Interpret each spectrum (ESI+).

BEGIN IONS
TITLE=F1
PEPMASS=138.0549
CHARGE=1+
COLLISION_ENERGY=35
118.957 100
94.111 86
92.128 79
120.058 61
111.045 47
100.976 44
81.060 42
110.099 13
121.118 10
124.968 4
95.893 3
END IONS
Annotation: Best ion formula, uncertain: C7H8NO2+. A better scan would help confirm this. Some main peaks are unassigned, so the spectrum may be mixed. RT 413 s.

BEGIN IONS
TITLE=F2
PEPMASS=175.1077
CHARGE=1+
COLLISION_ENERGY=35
112.038 100 C5H6NO2+
128.979 56
157.026 18
113.050 7
70.076 5
130.141 4
158.065 3
114.988 3
116.101 3
END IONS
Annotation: Best ion formula, uncertain: C7H15N2O3+. A better scan would help confirm this. RT 418 s.
Structure candidates for C7H11NO3 [M+NH4]+, most likely first: 11% ethyl (3R)-4-cyano-3-hydroxybutanoate, CCOC(=O)CC(O)CC#N | 89% other

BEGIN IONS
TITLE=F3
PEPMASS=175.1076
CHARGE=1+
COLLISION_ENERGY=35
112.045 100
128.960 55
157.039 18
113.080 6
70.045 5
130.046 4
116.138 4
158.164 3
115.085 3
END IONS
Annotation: Best ion formula, uncertain: C7H15N2O3+. A better scan would help confirm this. Some main peaks are unassigned, so the spectrum may be mixed. RT 416 s.

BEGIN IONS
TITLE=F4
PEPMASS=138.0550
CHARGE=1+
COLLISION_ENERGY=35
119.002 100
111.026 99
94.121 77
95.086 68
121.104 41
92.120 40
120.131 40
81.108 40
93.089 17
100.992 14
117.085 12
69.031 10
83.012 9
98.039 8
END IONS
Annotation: Best ion formula, uncertain: C7H8NO2+. A better scan would help confirm this. Some main peaks are unassigned, so the spectrum may be mixed. RT 415 s.

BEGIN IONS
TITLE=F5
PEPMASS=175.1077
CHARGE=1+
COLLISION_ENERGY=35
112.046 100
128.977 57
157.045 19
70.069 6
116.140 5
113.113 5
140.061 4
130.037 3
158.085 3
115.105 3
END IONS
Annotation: Best ion formula, uncertain: C7H15N2O3+. A better scan would help confirm this. Some main peaks are unassigned, so the spectrum may be mixed. RT 410 s.

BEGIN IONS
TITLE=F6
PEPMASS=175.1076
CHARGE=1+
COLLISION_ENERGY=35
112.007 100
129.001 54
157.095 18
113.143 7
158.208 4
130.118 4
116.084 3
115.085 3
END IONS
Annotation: Best ion formula, uncertain: C7H15N2O3+. A better scan would help confirm this. Some main peaks are unassigned, so the spectrum may be mixed. RT 413 s.

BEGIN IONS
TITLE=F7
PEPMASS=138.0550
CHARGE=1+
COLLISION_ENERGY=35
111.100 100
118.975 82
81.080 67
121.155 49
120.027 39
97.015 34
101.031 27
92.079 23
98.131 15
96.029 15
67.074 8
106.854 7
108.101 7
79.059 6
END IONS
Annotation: Best ion formula, uncertain: C7H8NO2+. A better scan would help confirm this. Some main peaks are unassigned, so the spectrum may be mixed. RT 416 s.

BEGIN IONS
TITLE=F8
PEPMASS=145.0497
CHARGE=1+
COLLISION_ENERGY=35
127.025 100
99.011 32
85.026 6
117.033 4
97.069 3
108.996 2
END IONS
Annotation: Best ion formula, uncertain: C6H9O4+. A better scan would help confirm this. Some main peaks are unassigned, so the spectrum may be mixed. RT 418 s.

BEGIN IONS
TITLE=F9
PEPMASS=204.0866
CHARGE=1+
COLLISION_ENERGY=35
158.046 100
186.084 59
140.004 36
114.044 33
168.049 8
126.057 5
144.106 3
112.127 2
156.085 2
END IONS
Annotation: Best ion formula, uncertain: C8H14NO5+. This ion alone may not settle the call. Some main peaks are unassigned, so the spectrum may be mixed. RT 412 s.

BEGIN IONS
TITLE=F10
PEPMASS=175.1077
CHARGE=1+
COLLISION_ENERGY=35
112.040 100 C5H6NO2+
129.020 55
157.028 19
113.096 6
70.091 4
130.138 4
158.078 3
116.123 3
139.889 2
END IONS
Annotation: Best ion formula, uncertain: C7H15N2O3+. A better scan would help confirm this. RT 419 s.
Structure candidates for C7H11NO3 [M+NH4]+, most likely first: 11% ethyl (3R)-4-cyano-3-hydroxybutanoate, CCOC(=O)CC(O)CC#N | 89% other

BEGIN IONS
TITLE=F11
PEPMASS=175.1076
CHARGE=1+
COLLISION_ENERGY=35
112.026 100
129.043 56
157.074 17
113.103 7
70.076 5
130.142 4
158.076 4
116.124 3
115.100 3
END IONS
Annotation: Best ion formula, uncertain: C7H15N2O3+. A better scan would help confirm this. RT 416 s.

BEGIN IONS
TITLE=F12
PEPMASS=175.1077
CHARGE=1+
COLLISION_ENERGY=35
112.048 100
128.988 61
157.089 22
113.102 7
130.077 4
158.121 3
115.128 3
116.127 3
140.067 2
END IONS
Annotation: Best ion formula, uncertain: C7H15N2O3+. A better scan would help confirm this. Some main peaks are unassigned, so the spectrum may be mixed. RT 417 s.

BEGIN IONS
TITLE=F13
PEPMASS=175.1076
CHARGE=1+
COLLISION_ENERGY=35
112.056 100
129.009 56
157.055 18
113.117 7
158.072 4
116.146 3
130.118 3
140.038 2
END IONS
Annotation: Best ion formula, uncertain: C7H15N2O3+. A better scan would help confirm this. Some main peaks are unassigned, so the spectrum may be mixed. RT 414 s.

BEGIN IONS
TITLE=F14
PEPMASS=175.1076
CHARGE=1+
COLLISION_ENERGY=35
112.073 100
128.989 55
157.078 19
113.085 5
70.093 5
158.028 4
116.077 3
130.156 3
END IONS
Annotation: Best ion formula, uncertain: C7H15N2O3+. A better scan would help confirm this. Some main peaks are unassigned, so the spectrum may be mixed. RT 411 s.

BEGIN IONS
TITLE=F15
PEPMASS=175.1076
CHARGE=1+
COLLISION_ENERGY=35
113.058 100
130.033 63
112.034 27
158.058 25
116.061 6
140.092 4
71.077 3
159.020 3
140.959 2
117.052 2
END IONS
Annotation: Best ion formula, uncertain: C7H15N2O3+. A better scan would help confirm this. Some main peaks are unassigned, so the spectrum may be mixed. RT 414 s.

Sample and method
Listed for the study as a whole: Jatropha curcas, blank sample
Acquired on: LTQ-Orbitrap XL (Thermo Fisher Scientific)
This injection: isolate: KDRI2022_SE15_JC0002; dev stage: stage 2; organism: Jatropha curcas; tissue: fruit
Title: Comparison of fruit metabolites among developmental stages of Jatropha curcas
